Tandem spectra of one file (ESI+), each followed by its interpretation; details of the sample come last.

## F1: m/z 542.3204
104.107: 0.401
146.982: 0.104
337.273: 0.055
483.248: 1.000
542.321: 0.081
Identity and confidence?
C26H50NNaO7P+; most likely C26H50NO7P as [M+Na]+. No structure assigned. Likely class: Glycerophospholipids. (p = 0.97). Eluted at 425 s.
Peak assignments: 542.321 = C26H50NNaO7P+ precursor; 483.248 = C23H41NaO7P+ loss of C3H9N; 337.273 = C21H37O3+; 146.982 = C2H5NaO4P+; 104.107 = C5H14NO+

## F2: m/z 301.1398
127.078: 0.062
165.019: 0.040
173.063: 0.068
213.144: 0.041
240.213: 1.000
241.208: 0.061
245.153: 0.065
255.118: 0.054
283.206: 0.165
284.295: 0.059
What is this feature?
Ion formula C16H22NaO4+; adduct and structure open. Another ion of the same compound would help confirm this. Eluted at 425 s.

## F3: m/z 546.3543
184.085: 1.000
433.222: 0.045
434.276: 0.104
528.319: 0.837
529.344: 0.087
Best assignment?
Ion formula probably C28H53NO7P+. A better scan would help confirm this. Eluted at 428 s.

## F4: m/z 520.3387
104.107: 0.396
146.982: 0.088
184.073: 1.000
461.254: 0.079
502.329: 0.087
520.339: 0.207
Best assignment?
Tentatively the lipid LPC 18:2 (C26H50NO7P, [M+H]+). (p = 0.53). Eluted at 434 s.
Peak assignments: 520.339 = C26H51NO7P+ precursor; 502.329 = C26H49NO6P+ loss of H2O; 184.073 = C5H15NO4P+; 104.107 = C5H14NO+

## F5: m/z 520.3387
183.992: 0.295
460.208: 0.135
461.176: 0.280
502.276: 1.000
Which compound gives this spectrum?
Ion formula C26H51NO7P+; adduct and structure open. A better scan would help confirm this. Some main peaks are unassigned, so the spectrum may be mixed. Eluted at 434 s.

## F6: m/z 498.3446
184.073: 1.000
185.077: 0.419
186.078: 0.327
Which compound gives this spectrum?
Ion formula probably C24H51NO7P+. Likely class: Glycerophospholipids. The selected precursor is its M+2 isotope peak. (p = 0.88). Eluted at 434 s.

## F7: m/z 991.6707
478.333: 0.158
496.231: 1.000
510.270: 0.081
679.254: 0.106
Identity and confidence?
Ion formula probably C48H101N2O14P2+. (p = 0.64). Eluted at 438 s.

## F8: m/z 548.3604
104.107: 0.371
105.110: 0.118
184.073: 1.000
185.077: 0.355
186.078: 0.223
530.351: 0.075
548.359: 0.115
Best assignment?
Tentatively the lipid LPC 20:3 (C28H52NO7P, [M+H]+). The selected precursor is its M+2 isotope peak. (p = 0.63). Eluted at 438 s.

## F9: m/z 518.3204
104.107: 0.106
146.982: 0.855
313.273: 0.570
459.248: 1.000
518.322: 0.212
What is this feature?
Tentatively the lipid LPC 16:0 (C24H50NO7P, [M+Na]+). (p = 0.64). Eluted at 442 s.
Peak assignments: 518.322 = C24H50NNaO7P+ precursor; 459.248 = C21H41NaO7P+ loss of C3H9N; 313.273 = C19H37O3+; 146.982 = C2H5NaO4P+; 104.107 = C5H14NO+

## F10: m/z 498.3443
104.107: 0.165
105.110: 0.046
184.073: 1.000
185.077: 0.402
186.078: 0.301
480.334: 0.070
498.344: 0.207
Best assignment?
Ion formula probably C24H51NO7P+. The selected precursor is its M+2 isotope peak. (p = 0.84). Eluted at 444 s.

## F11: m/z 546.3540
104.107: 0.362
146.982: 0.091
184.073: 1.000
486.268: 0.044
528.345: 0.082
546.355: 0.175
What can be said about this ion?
Likely the lipid LPC 20:3 (C28H52NO7P, [M+H]+). (p = 0.71). Eluted at 447 s.
Peak assignments: 546.355 = C28H53NO7P+ precursor; 528.345 = C28H51NO6P+ loss of H2O; 184.073 = C5H15NO4P+; 104.107 = C5H14NO+

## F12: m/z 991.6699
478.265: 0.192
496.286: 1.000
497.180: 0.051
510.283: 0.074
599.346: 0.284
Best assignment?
Ion formula C48H101N2O14P2+; adduct and structure open. A better scan would help confirm this. (p = 0.96). Eluted at 449 s.
Peak assignments: 599.346 = C28H57O9P2+; 496.286 = C33H38NO3+

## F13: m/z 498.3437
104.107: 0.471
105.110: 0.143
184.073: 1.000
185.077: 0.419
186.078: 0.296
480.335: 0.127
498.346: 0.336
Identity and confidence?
Ion formula probably C24H51NO7P+. The selected precursor is its M+2 isotope peak. (p = 0.64). Eluted at 450 s.

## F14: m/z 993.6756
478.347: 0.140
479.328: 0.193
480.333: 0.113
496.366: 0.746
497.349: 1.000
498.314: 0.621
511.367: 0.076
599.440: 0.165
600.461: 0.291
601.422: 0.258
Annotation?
Ion formula probably C48H101N2O14P2+. The selected precursor is its M+2 isotope peak. (p = 0.84). Eluted at 451 s.

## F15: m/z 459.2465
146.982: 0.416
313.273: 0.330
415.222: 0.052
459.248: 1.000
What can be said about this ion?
Tentatively C=COP(=O)(O)OCC(O)COC(=O)CCCCCCCCCCCCCCC or a related isomer (C21H41O7P, [M+Na]+). Likely class: Glycerophospholipids. (p = 0.51). Eluted at 454 s.
Structure candidates for C21H41O7P [M+Na]+, most likely first: C=COP(=O)(O)OCC(O)COC(=O)CCCCCCCCCCCCCCC, p=25%; CCCCCCCCCCCCCCCC(=O)OCC(O)COP1(=O)OCCO1 (in silico), p=10%; not listed, p=65%
Peak assignments: 459.248 = C21H41NaO7P+ precursor; 415.222 = C19H37NaO6P+ loss of C2H4O; 313.273 = C19H37O3+ loss of C2H4NaO4P; 146.982 = C2H5NaO4P+

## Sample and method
Instrument: LTQ Velos ETD
Method: LC-MS/MS lipidomics positive mode
Run type: pooled QC
Dataset: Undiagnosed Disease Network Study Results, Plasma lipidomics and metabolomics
